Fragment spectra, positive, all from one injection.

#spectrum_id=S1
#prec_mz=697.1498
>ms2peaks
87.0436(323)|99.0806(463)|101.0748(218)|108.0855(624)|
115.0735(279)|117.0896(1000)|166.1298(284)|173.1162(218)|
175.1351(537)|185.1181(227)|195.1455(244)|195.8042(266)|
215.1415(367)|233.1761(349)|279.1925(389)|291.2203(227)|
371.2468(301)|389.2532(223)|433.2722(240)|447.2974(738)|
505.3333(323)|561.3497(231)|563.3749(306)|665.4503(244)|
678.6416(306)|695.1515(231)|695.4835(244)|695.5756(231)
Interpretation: Low-mass fragments fit 99.0806 C6H11O+, 87.0436 C4H7O2+. No formula scored well. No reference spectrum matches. RT 9.3 min.

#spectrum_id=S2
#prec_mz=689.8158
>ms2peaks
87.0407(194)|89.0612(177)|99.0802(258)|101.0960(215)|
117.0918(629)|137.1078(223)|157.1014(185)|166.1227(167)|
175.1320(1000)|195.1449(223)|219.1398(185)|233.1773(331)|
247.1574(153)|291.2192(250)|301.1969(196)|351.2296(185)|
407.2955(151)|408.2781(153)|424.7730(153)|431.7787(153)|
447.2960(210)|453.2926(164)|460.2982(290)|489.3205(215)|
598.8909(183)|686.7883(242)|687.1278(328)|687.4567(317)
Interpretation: Low-mass fragments fit 166.1227 C10H16NO+, 157.1014 C12H13+, 101.0960 C6H13O+, 99.0802 C6H11O+. No formula scored well. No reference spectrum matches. RT 9.4 min.

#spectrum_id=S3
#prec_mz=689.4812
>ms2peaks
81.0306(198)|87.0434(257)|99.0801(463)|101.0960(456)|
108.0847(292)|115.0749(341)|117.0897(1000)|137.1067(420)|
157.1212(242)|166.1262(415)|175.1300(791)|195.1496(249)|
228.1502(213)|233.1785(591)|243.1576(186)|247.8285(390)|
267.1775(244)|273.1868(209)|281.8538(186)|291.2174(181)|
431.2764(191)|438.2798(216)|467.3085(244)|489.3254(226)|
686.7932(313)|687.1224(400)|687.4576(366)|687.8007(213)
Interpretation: Low-mass fragments fit 137.1067 C8H13N2+, 115.0749 C6H11O2+, 101.0960 C6H13O+, 99.0801 C6H11O+, 87.0434 C4H7O2+. No formula scored well. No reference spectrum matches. RT 9.4 min.

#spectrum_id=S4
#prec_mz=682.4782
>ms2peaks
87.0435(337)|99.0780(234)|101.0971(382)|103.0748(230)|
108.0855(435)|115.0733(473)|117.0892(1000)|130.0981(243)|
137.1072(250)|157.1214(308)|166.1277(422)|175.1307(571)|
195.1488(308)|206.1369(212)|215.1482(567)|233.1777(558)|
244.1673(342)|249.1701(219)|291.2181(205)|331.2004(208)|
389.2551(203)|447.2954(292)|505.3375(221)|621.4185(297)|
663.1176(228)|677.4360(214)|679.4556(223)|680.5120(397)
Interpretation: Low-mass fragments fit 137.1072 C8H13N2+, 87.0435 C4H7O2+. No formula scored well. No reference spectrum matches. RT 9.4 min.

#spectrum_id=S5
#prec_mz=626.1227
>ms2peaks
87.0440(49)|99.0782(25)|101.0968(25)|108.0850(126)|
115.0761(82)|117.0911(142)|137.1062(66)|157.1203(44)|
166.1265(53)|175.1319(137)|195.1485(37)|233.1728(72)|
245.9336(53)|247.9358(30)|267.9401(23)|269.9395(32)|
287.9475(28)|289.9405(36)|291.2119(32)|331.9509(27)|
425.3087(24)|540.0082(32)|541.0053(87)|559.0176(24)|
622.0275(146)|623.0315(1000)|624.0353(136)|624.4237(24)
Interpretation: Low-mass fragments fit 137.1062 C8H13N2+, 117.0911 C6H13O2+. No formula scored well. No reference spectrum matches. RT 9.4 min.

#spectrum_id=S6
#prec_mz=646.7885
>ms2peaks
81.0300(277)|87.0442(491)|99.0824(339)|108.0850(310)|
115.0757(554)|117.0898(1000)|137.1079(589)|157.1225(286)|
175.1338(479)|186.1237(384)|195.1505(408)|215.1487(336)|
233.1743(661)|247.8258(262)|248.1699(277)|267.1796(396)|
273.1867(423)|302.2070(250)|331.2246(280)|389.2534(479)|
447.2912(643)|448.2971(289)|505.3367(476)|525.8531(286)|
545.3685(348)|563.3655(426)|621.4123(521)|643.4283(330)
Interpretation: Low-mass fragments fit 157.1225 C9H17O2+, 115.0757 C6H11O2+, 87.0442 C4H7O2+. No formula scored well. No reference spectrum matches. RT 9.4 min.

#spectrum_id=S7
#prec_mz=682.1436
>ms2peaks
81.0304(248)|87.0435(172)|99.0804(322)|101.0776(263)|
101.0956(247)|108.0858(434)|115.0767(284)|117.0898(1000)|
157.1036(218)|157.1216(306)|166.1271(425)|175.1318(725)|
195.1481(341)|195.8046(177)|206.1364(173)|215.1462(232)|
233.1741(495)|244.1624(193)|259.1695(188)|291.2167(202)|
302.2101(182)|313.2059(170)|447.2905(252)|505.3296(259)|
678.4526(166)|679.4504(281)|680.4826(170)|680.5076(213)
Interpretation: Low-mass fragments fit 99.0804 C6H11O+, 87.0435 C4H7O2+. No formula scored well. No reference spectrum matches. RT 9.4 min.

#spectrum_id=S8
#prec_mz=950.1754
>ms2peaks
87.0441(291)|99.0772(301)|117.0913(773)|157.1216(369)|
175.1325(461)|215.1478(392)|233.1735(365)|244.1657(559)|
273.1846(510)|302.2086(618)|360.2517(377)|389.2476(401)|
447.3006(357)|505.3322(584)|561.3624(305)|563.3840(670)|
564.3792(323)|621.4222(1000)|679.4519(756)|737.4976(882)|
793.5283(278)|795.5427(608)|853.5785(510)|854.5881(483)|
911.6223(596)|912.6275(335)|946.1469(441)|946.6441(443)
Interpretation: Low-mass fragments fit 117.0913 C6H13O2+, 87.0441 C4H7O2+. No formula scored well. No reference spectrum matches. RT 9.4 min.

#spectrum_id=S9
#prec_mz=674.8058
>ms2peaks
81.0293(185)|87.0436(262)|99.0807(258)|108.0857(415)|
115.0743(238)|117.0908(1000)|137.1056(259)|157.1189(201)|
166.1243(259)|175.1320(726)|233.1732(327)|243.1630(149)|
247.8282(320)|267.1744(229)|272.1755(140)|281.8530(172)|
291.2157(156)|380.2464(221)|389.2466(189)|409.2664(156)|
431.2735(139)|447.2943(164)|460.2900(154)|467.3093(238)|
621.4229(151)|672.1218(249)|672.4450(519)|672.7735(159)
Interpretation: Low-mass fragments fit 117.0908 C6H13O2+, 99.0807 C6H11O+, 87.0436 C4H7O2+. No formula scored well. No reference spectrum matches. RT 9.4 min.

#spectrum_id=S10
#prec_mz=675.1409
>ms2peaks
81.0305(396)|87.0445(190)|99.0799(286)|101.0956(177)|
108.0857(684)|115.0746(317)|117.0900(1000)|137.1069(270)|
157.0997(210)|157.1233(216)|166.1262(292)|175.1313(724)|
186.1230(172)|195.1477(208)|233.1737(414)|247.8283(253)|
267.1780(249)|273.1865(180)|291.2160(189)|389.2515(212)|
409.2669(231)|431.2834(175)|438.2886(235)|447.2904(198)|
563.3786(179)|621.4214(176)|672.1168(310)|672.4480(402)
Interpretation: Low-mass fragments fit 137.1069 C8H13N2+, 87.0445 C4H7O2+. No formula scored well. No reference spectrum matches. RT 9.4 min.

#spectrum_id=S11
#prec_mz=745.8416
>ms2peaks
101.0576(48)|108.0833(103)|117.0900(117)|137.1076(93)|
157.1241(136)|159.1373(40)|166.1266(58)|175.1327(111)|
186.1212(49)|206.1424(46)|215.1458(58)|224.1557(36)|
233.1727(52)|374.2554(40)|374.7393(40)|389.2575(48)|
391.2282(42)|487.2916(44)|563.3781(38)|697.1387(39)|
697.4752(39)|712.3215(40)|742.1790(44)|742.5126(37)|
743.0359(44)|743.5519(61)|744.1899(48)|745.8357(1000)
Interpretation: Low-mass fragments fit 159.1373 C9H19O2+, 137.1076 C8H13N2+. No formula scored well. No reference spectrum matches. RT 9.4 min.

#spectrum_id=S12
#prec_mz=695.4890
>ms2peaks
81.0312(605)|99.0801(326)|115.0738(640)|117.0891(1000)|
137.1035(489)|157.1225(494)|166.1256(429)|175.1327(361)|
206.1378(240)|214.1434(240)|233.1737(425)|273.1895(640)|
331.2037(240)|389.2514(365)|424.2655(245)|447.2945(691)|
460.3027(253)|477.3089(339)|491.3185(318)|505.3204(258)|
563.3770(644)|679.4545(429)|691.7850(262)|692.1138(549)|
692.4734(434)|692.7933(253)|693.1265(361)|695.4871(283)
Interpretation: Low-mass fragments fit 157.1225 C9H17O2+, 99.0801 C6H11O+. No formula scored well. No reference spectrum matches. RT 9.4 min.

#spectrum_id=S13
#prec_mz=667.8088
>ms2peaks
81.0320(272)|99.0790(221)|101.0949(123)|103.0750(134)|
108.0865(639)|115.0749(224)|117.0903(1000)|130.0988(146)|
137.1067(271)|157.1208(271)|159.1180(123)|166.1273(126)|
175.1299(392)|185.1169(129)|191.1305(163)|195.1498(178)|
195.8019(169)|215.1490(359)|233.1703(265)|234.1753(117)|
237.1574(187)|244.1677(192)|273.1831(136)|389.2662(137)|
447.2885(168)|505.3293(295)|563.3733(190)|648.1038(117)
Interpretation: Low-mass fragments fit 137.1067 C8H13N2+, 115.0749 C6H11O2+, 103.0750 C5H11O2+. No formula scored well. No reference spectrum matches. RT 9.4 min.

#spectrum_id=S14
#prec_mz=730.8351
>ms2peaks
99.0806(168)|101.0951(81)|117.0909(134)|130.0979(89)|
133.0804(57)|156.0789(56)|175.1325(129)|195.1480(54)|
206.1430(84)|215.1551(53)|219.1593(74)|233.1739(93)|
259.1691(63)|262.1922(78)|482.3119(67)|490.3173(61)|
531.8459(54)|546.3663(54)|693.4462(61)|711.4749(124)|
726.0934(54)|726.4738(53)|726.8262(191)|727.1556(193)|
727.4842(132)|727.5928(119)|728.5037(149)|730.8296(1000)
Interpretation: Low-mass fragments fit 117.0909 C6H13O2+, 99.0806 C6H11O+. No formula scored well. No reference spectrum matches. RT 9.5 min.

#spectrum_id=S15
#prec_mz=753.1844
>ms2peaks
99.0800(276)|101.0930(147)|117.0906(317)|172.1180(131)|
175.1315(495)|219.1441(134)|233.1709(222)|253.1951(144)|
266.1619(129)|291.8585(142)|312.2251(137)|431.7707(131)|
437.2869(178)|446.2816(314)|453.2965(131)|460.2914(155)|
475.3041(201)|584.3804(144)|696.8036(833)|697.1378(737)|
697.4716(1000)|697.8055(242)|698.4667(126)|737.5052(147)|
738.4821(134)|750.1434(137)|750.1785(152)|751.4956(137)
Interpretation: Low-mass fragments fit 172.1180 C6H14N5O+, 117.0906 C6H13O2+, 99.0800 C6H11O+. No formula scored well. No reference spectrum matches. RT 9.5 min.
